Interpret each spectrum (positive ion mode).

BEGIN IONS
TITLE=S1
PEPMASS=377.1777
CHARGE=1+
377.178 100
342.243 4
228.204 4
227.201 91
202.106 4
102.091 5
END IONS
Ion C15H30NaO9+, likely [M+Na]+ of C15H30O9; structure open. A better scan would help confirm this. Estimated probability 0.91. tR 144 s.
Structure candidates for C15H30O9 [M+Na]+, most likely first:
O=C(O)CCOCCOCCOCCOCCOCCOCCO (0.12)
not listed (0.88)

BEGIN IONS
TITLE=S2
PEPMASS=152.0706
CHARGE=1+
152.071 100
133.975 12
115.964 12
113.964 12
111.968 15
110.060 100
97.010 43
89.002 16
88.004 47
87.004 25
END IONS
Ion C8H10NO2+, likely [M+H]+ of C8H9NO2; structure open. tR 147 s.

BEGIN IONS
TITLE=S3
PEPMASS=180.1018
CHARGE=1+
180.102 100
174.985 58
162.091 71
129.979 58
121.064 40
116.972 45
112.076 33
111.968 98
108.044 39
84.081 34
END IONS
Ion C10H14NO2+, likely [M+H]+ of C10H13NO2; structure open. tR 149 s.

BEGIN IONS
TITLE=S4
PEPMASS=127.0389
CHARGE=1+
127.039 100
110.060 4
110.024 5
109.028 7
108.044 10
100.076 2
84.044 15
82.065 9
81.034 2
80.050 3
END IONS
Composition C6H7O3+; not identified further. tR 152 s.

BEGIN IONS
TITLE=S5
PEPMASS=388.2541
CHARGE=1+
371.227 17 C16H35O9+ (NH3 lost)
177.112 15 C8H17O4+
133.086 64 C6H13O3+
89.060 100 C4H9O2+
60.045 6
END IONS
Likely Octaethylene glycol, OCCOCCOCCOCCOCCOCCOCCOCCO (C16H34O9, [M+NH4]+). Class: Organooxygen compounds. Estimated probability 0.90. tR 156 s.
Structure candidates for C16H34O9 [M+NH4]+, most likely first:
Octaethylene glycol, OCCOCCOCCOCCOCCOCCOCCOCCO (0.90)
not listed (0.10)

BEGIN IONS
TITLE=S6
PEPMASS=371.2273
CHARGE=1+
327.198 8
184.889 5
177.113 12 C8H17O4+
133.086 51 C6H13O3+
121.065 5 C8H9O+
109.101 5 C8H13+
89.060 100 C4H9O2+
73.029 9 C3H5O2+
END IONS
Likely Octaethylene glycol, OCCOCCOCCOCCOCCOCCOCCOCCO (C16H34O9, [M+H]+). Class: Organooxygen compounds. Estimated probability 0.90. tR 157 s.
Structure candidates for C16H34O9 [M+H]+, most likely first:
Octaethylene glycol, OCCOCCOCCOCCOCCOCCOCCOCCO (0.90)
not listed (0.10)

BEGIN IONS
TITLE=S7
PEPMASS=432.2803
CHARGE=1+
415.254 11 C18H39O10+ (NH3 lost)
177.112 16 C8H17O4+
133.086 53 C6H13O3+
89.060 100 C4H9O2+
87.044 6 C4H7O2+
END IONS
Likely Nonaethylene glycol, OCCOCCOCCOCCOCCOCCOCCOCCOCCO (C18H38O10, [M+NH4]+). Class: Organooxygen compounds. Estimated probability 0.88. tR 157 s.
Structure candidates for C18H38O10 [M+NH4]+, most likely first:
Nonaethylene glycol, OCCOCCOCCOCCOCCOCCOCCOCCOCCO (0.88)
not listed (0.12)

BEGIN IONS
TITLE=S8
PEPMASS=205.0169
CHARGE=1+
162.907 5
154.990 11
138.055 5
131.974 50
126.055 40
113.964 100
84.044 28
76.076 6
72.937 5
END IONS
Reads as inorganic or metal-containing ion. A better scan would help confirm this. Estimated probability 0.78. tR 158 s.

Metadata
MS platform: Q Exactive
Study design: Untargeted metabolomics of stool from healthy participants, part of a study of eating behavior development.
Run type: blank
Method: C18 RP-UHPLC, Q Exactive, positive mode
Title: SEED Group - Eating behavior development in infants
Keywords: Metabolomics
Accession: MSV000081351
